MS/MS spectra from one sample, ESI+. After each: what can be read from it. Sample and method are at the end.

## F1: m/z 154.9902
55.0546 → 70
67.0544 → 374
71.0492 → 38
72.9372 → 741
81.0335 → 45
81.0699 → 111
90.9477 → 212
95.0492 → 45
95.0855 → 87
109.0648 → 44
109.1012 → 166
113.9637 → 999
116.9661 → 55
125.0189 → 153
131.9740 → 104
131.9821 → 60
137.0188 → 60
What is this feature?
Reads as iron adduct ion (FeC4H7N2O+). RT = 0.8 min

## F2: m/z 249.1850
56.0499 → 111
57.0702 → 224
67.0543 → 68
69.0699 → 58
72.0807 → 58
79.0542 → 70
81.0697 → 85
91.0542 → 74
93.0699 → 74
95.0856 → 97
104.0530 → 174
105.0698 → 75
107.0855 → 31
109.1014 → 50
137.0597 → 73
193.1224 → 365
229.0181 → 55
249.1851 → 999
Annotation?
Best ion formula, uncertain: C16H25O2+. RT = 0.8 min

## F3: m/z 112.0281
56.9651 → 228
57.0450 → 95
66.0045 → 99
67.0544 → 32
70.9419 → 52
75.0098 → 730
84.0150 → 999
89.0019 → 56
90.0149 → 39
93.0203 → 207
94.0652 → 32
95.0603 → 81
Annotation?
No annotation. RT = 0.8 min

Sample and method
Sample origin: Mus musculus
Acquired on: Q Exactive
Preparation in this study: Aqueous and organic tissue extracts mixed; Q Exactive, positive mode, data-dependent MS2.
Extract: aqueous and organic extracts mixed
Method: Q Exactive, positive mode, ddMS2
Material: oesophagus tissue
Data set: Mice GIMap Oesophagus Positive
MassIVE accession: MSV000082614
